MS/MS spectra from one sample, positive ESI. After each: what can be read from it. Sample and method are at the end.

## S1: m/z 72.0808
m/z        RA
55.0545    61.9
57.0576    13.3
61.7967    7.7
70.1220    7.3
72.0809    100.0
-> The ion is C4H10N+. May be an in-source fragment. Elutes at 494 s. Energy setting: 57.
Fragment ions: 55.0545 = C4H7+ (loss of NH3); 72.0809 = C4H10N+ precursor

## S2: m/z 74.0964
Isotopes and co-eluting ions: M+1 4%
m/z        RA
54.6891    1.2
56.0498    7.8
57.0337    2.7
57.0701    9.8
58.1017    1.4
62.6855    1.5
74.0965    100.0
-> The ion is C4H12N+. May be an in-source fragment. Elutes at 495 s. Energy setting: 57.

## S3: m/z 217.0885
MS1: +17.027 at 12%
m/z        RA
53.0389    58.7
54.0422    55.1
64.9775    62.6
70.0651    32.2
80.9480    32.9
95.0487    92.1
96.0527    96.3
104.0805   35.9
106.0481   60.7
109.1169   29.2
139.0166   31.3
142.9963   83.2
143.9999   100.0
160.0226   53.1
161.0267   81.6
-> Reads as magnesium adduct ion (MgC4H16N3O4Na+). Elutes at 494 s. Energy setting: 57.

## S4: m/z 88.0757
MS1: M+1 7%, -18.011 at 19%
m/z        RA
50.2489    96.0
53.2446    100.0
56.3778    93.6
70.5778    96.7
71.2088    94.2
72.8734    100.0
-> The ion is C4H10NO+. A better scan would help confirm this. Much of the strong signal is not assigned to this ion. Elutes at 497 s. Energy setting: 57.

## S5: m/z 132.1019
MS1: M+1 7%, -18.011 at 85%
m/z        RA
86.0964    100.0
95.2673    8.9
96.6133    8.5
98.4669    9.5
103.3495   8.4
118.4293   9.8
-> C6H14NO2+; most likely C6H13NO2 as [M+H]+. No structure assigned. A better scan would help confirm this. Elutes at 494 s. Energy setting: 57.
Fragment ions: 86.0964 = C5H12N+ (loss of CH2O2)
Possible structures for C6H13NO2 [M+H]+ (probability): 0.30 Isoleucine, CCC(C)C(N)C(=O)O; 0.12 Leucine, CC(C)CC(N)C(=O)O; 0.03 Norleucine, CCCCC(N)C(=O)O; 0.55 none of these

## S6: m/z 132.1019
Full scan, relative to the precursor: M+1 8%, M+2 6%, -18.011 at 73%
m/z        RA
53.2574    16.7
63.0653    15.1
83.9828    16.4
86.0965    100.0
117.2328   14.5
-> C6H14NO2+; most likely C6H13NO2 as [M+H]+. No structure assigned. Likely class: Carboxylic acids and derivatives. Elutes at 498 s. Energy setting: 57.
Fragment ions: 86.0965 = C5H12N+ (loss of CH2O2)
Possible structures for C6H13NO2 [M+H]+ (probability): 0.30 Isoleucine, CCC(C)C(N)C(=O)O; 0.04 Leucine, CC(C)CC(N)C(=O)O; 0.66 none of these

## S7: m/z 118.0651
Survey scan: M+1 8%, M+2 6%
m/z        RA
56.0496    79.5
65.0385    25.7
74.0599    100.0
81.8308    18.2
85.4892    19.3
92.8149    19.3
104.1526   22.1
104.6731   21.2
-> The ion is C8H8N+. Much of the strong signal is not assigned to this ion. Elutes at 494 s. Energy setting: 57.

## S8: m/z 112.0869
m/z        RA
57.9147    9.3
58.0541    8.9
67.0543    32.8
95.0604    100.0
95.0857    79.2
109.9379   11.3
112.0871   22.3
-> C5H10N3+; most likely C5H9N3 as [M+H]+. No structure assigned. The spectrum may be mixed. Elutes at 497 s. Energy setting: 57.

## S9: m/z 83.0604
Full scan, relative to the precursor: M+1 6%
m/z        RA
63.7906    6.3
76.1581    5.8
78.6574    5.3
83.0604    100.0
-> The ion is C4H7N2+. A better scan would help confirm this. Elutes at 495 s. Energy setting: 57.

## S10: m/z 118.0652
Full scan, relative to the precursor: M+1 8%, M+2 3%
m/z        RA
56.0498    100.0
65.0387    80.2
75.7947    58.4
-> The ion is C8H8N+. A better scan would help confirm this. Elutes at 499 s. Energy setting: 57.

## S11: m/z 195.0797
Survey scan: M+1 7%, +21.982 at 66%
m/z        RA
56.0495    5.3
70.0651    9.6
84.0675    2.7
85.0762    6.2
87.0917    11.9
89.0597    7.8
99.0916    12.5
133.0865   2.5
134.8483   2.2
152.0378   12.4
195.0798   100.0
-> Likely 2-piperazin-1-ylethanesulfonic acid, O=S(=O)(O)CCN1CCNCC1 (C6H14N2O3S, [M+H]+). Likely class: Diazinanes. Elutes at 495 s. Energy setting: 57.
Fragment ions: 56.0495 = C3H6N+ (loss of C3H9NO3S); 70.0651 = C4H8N+ (loss of C2H7NO3S); 85.0762 = C4H9N2+ (*N1CCNCC1); 87.0917 = C4H11N2+ (*N1CCNCC1); 89.0597 = C4H9O2+ (loss of C2H6N2OS); 99.0916 = C5H11N2+ (*CN1CCNCC1); 133.0865 = C6H13O3+ (loss of H2N2S); 152.0378 = C4H10NO3S+ (loss of C2H5N); 195.0798 = C6H15N2O3S+ precursor
Possible structures for C6H14N2O3S [M+H]+ (probability): 0.74 2-piperazin-1-ylethanesulfonic acid, O=S(=O)(O)CCN1CCNCC1; 0.26 none of these

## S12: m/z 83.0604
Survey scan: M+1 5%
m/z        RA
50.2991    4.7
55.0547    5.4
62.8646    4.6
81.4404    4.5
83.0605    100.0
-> The ion is C4H7N2+. A better scan would help confirm this. Elutes at 500 s. Energy setting: 57.

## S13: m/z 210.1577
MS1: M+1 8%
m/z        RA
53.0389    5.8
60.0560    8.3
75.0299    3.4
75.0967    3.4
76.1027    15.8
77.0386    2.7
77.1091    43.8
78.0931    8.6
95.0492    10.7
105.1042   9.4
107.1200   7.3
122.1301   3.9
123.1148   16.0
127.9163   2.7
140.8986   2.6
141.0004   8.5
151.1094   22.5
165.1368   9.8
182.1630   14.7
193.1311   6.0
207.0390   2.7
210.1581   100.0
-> Losses from the precursor: NH3 to 193.1311, CO to 182.1630, CH3NO to 165.1368. Elutes at 494 s. Energy setting: 57.

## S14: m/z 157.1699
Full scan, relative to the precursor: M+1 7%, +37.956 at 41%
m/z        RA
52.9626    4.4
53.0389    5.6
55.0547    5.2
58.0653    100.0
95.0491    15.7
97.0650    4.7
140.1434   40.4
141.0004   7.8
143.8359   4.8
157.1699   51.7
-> [M+H]+ of C9H20N2; best candidate, uncertain: 4-Amino-2,2,6,6-tetramethylpyridine, CC1(C)CC(N)CC(C)(C)N1. Elutes at 500 s. Energy setting: 57.
Fragment ions: 53.0389 = C4H5+ (loss of C5H16N2); 55.0547 = C4H7+ (loss of C5H14N2); 58.0653 = C3H8N+ (loss of C6H13N); 140.1434 = C9H18N+ (loss of NH3); 157.1699 = C9H21N2+ precursor
Possible structures for C9H20N2 [M+H]+ (probability): 0.64 4-Amino-2,2,6,6-tetramethylpyridine, CC1(C)CC(N)CC(C)(C)N1; 0.36 none of these

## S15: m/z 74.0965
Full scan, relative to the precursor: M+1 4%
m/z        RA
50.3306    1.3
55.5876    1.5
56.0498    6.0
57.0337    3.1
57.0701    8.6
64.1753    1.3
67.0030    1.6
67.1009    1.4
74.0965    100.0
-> The ion is C4H12N+. May be an in-source fragment. Elutes at 499 s. Energy setting: 57.

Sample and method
Mass spectrometer: Thermo Q Exactive HF hybrid Orbitrap
Run type: blank
Project: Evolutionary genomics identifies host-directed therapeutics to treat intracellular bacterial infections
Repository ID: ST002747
